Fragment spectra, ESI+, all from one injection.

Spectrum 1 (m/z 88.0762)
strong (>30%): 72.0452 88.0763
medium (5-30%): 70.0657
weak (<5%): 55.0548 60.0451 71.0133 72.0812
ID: Ion C4H10NO+, likely [M+H]+ of C4H9NO; structure open. Confidence 0.76.
Ranked candidates for C4H9NO [M+H]+: Dimethylacetamide, CC(=O)N(C)C 0.34 | Butyramide, CCCC(N)=O 0.14 | Isobutyramide, CC(C)C(N)=O 0.11 | 3-aminobut-3-en-1-ol, C=C(N)CCO 0.04 | 3-iminobutan-1-ol, CC(=N)CCO 0.04 | other 0.33
Peak assignments: 88.0763 = precursor | 72.0452 = C3H6NO+ loss of CH4 | 70.0657 = C4H8N+ loss of H2O

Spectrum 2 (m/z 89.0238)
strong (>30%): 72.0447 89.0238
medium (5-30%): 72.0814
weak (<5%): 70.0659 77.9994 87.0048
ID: No confident formula. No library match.

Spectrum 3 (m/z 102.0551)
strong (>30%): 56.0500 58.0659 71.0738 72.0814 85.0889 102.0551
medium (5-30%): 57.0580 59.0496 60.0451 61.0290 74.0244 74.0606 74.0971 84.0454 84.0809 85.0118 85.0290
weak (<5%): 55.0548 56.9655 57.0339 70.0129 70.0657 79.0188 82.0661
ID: Ion C4H8NO2+, likely [M+H]+ of C4H7NO2; structure open. A better scan would help confirm this. Confidence 0.81.
Peak assignments: 102.0551 = precursor | 85.0290 = C4H5O2+ loss of NH3 | 84.0454 = C4H6NO+ loss of H2O | 74.0606 = C3H8NO+ loss of CO | 74.0244 = C2H4NO2+ loss of C2H4 | 61.0290 = C2H5O2+ loss of C2H3N | 60.0451 = C2H6NO+ loss of C2H2O | 59.0496 = C3H7O+ loss of HNCO | 58.0659 = C3H8N+ loss of CO2 | 56.0500 = C3H6N+ loss of CH2O2

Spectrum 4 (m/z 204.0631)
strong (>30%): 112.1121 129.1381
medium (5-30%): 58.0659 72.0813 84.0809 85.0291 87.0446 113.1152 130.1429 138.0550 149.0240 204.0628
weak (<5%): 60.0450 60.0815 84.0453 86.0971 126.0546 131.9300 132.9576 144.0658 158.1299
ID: Ion formula probably C9H11NNaO3+. Another ion of the same compound would help confirm this. Much of the strong signal is not assigned to this ion.

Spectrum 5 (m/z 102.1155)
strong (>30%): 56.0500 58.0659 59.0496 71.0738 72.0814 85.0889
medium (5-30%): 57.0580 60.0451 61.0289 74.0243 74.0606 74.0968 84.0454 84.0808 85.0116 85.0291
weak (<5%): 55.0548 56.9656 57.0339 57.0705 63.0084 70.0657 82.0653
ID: Neutral losses: NH3 to 85.0889, CH5N to 71.0738, C2H7N to 57.0580. Fragments with one fitting formula: 74.0968 C4H12N+, 72.0814 C4H10N+. No confident formula. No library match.

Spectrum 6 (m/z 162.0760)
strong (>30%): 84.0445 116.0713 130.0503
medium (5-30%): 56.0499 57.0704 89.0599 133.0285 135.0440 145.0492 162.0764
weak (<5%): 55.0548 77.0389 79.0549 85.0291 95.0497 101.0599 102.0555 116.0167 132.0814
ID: [M+H]+ of C6H11NO4, probably Glutamic acid gamma methyl ester, COC(=O)CCC(N)C(=O)O. Confidence 0.83.
Ranked candidates for C6H11NO4 [M+H]+: Glutamic acid gamma methyl ester, COC(=O)CCC(N)C(=O)O 0.83 | other 0.17
Peak assignments: 162.0764 = precursor | 145.0492 = C6H9O4+ loss of NH3 | 130.0503 = C5H8NO3+ loss of CH4O | 116.0713 = C5H10NO2+ loss of CH2O2 | 89.0599 = C4H9O2+ loss of C2H3NO2 | 84.0445 = C4H6NO+ loss of C2H6O3 | 57.0704 = C4H9+ loss of C2H3NO4 | 56.0499 = C3H6N+ loss of C3H6O4

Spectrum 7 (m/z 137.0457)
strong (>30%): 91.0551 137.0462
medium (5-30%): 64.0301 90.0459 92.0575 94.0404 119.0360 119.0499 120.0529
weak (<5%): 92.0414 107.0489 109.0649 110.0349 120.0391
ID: The ion is C5H5N4O+.

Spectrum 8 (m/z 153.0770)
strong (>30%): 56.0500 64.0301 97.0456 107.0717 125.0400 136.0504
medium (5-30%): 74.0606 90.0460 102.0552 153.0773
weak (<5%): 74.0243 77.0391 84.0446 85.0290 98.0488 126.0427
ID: Neutral losses: NH3 to 136.0504, CH2O2 to 107.0717. Fragments with one fitting formula: 102.0552 C4H8NO2+, 74.0606 C3H8NO+, 56.0500 C3H6N+. No confident formula. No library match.

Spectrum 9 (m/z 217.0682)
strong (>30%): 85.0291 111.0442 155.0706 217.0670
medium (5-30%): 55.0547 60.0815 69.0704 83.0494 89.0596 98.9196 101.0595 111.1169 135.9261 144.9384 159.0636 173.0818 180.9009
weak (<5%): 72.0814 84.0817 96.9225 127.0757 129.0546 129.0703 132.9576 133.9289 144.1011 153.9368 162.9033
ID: Fragments with one fitting formula: 129.0703 C10H9+, 101.0595 C5H9O2+, 89.0596 C4H9O2+, 55.0547 C4H7+. No confident formula. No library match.

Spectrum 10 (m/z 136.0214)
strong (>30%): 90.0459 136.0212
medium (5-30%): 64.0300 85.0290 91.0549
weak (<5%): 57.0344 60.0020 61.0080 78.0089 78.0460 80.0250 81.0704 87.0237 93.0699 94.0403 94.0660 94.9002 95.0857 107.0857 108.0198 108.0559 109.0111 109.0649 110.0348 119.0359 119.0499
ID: Ion formula probably C7H6NS+. Confidence 0.52.
Peak assignments: 136.0212 = precursor | 109.0111 = C6H5S+ loss of HCN | 90.0459 = C7H6+• | 64.0300 = C5H4+•

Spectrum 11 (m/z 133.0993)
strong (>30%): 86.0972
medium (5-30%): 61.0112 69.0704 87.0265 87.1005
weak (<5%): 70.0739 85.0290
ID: Fragments with one fitting formula: 86.0972 C5H12N+, 69.0704 C5H9+. No confident formula. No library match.

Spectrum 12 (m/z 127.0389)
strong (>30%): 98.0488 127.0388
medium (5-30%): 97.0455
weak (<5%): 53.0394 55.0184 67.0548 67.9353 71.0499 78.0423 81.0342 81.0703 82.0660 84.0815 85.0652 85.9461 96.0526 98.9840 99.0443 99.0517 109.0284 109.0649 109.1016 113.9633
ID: The ion is C6H7O3+.

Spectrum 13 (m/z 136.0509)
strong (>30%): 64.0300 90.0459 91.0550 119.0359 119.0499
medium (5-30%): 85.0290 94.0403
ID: Neutral losses: C2H2O to 94.0403, CH2O2 to 90.0459. Fragments with one fitting formula: 94.0403 C4H4N3+, 91.0550 C7H7+, 85.0290 C4H5O2+. No confident formula. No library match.

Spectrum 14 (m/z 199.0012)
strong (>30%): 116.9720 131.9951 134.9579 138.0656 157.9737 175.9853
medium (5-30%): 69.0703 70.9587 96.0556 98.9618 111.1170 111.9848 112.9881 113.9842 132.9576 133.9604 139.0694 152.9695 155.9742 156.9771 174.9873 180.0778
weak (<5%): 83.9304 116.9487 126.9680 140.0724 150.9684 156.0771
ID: Reads as inorganic or metal-containing ion. Confidence 0.80.

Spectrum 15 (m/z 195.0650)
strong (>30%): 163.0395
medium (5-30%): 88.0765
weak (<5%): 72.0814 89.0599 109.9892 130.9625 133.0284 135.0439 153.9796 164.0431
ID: Ion formula probably C10H11O4+. The call may need more than this one scan. Confidence 0.82.
Ranked candidates for C10H10O4 [M+H]+: Dimethyl phthalate, COC(=O)c1ccccc1C(=O)OC 0.28 | other 0.72
Peak assignments: 163.0395 = C9H7O3+ loss of CH4O

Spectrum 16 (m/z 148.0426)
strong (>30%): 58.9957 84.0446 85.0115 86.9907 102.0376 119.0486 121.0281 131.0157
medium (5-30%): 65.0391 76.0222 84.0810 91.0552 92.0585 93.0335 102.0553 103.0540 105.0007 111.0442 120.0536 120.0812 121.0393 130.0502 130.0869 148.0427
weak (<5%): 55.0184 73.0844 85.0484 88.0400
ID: Ion C5H10NO2S+, likely [M+H]+ of C5H9NO2S; structure open. Confidence 0.82.
Ranked candidates: thiomorpholine-3-carboxylic acid, O=C(O)C1CSCCN1 as [M+H]+ 0.32 | Methionine sulfoxide, C[S+]([O-])CCC(N)C(=O)O as [M+H-H2O]+ 0.06 | 2-methyl-1,3-thiazolidine-4-carboxylic acid, CC1NC(C(=O)O)CS1 as [M+H]+ 0.04 | other 0.58
Peak assignments: 148.0427 = precursor | 131.0157 = C5H7O2S+ loss of NH3 | 105.0007 = C3H5O2S+ loss of C2H5N | 102.0553 = C4H8NO2+ loss of CH2S | 102.0376 = C4H8NS+ loss of CH2O2 | 86.9907 = C3H3OS+ loss of C2H7NO | 85.0115 = C4H5S+ loss of CH5NO2 | 84.0810 = C5H10N+ loss of O2S | 84.0446 = C4H6NO+ loss of CH4OS | 76.0222 = C2H6NS+ loss of C3H4O2 | 65.0391 = C5H5+ loss of H5NO2S | 58.9957 = C2H3S+ loss of C3H7NO2

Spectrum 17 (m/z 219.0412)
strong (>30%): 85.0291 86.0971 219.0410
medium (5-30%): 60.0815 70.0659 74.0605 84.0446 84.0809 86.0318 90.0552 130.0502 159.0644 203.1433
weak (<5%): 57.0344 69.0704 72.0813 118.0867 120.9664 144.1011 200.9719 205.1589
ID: Fragments with one fitting formula: 85.0291 C4H5O2+. No confident formula. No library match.

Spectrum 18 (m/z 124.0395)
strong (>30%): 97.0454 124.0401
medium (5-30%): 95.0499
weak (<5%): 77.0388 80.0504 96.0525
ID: Ion formula probably C6H6NO2+. The call may need more than this one scan. Much of the strong signal is not assigned to this ion.

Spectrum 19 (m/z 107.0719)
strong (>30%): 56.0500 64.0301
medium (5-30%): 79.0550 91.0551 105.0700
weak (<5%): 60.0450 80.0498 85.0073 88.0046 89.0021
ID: Fragments with one fitting formula: 56.0500 C3H6N+. No confident formula. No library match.

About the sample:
Organism listed for the study: Rattus norvegicus
Instrument: Thermo Q Exactive HF-X Orbitrap
Preparation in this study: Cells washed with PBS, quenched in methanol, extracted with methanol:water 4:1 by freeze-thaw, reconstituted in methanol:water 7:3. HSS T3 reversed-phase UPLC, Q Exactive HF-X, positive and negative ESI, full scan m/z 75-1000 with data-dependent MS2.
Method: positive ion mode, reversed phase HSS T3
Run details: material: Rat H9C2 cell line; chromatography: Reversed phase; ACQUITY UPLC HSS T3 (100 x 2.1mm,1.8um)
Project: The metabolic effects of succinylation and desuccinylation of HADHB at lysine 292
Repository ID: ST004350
